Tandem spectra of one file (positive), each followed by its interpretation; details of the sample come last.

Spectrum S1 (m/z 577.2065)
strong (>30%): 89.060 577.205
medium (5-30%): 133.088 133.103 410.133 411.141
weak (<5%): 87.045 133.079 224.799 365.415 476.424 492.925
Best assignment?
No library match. No confident formula. Small ions: 89.060 C4H9O2+, 87.045 C4H7O2+. Often a marker: 89.060 (polyethylene glycol unit); isomers are possible. Retention time: 3.2 min.

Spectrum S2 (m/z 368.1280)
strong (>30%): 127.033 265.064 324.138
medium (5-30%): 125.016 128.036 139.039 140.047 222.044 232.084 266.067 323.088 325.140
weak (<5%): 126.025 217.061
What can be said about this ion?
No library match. Ranked ion formulas (unconfirmed): C16H22N3O5S+ (71% of fragment height). Precursor loses CO2 to 324.138. Small ions: 139.039 C7H7O3+. Retention time: 0.5 min.

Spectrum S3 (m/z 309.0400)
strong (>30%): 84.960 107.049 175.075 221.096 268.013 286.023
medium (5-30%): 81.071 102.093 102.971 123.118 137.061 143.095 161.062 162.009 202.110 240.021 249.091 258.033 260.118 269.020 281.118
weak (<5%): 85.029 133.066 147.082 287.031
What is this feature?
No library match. No confident formula. Small ions: 107.049 C7H7O+, 81.071 C6H9+. Retention time: 2.6 min.

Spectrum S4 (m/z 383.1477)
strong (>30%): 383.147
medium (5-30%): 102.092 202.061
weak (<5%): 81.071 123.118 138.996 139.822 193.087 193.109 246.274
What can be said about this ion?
Tentative composition C20H24NaO6+. Retention time: 3.1 min.

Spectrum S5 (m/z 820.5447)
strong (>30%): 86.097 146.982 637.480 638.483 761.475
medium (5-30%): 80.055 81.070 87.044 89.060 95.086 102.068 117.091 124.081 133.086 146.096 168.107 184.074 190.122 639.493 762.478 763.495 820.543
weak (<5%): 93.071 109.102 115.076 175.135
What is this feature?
Likely formula C44H80NO9P ([M+Na]+, ion C44H80NNaO9P+). (p = 0.71). Retention time: 5.6 min.
Assigned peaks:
  m/z 81.070 C6H9+
  m/z 86.097 C5H12N+
  m/z 87.044 C4H7O2+
  m/z 93.071 C7H9+
  m/z 95.086 C7H11+
  m/z 115.076 C6H11O2+
  m/z 117.091 C6H13O2+
  m/z 146.096 C10H12N+
  m/z 146.982 C2H5NaO4P+
  m/z 190.122 C12H16NO+
  m/z 761.475 C41H71NaO9P+ (loss of C3H9N)
  m/z 762.478 C41H72NaO9P+•
  m/z 820.543 precursor

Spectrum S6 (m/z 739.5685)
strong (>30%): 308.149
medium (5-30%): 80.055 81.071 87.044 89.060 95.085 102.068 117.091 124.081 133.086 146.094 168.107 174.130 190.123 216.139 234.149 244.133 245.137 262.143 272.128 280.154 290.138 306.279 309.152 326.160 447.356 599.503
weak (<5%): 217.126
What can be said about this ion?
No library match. No confident formula. Small ions: 133.086 C6H13O3+, 117.091 C6H13O2+, 95.085 C7H11+, 89.060 C4H9O2+, 87.044 C4H7O2+. Retention time: 6.7 min.

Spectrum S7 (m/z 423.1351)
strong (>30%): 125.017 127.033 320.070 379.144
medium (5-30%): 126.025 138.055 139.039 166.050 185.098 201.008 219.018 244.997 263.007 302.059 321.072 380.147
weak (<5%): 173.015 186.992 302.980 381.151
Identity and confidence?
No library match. No confident formula. Small ions: 139.039 C7H7O3+, 138.055 C7H8NO2+. Retention time: 0.7 min.

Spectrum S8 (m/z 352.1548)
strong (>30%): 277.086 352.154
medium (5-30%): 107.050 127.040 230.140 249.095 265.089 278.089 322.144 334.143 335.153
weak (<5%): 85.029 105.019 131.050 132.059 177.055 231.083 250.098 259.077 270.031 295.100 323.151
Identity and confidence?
Tentative composition C21H22NO4+. (p = 0.65). Retention time: 2.5 min.
Assigned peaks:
  m/z 85.029 C4H5O2+
  m/z 107.050 C7H7O+
  m/z 131.050 C9H7O+
  m/z 177.055 C10H9O3+ (loss of C11H13NO)
  m/z 265.089 C20H11N+•
  m/z 277.086 C18H13O3+ (loss of C3H9NO)
  m/z 322.144 C20H20NO3+ (loss of CH2O)
  m/z 323.151 C20H21NO3+•
  m/z 334.143 C21H20NO3+ (loss of H2O)
  m/z 335.153 C21H21NO3+•
  m/z 352.154 precursor

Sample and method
Species: Zea mays
MS platform: Q-Exactive
Preparation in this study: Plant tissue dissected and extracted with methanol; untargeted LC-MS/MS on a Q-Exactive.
Material: corn plant tissue
Extract: methanol
Treatment: untreated control
Dataset: Corn-Bacillus Interaction V
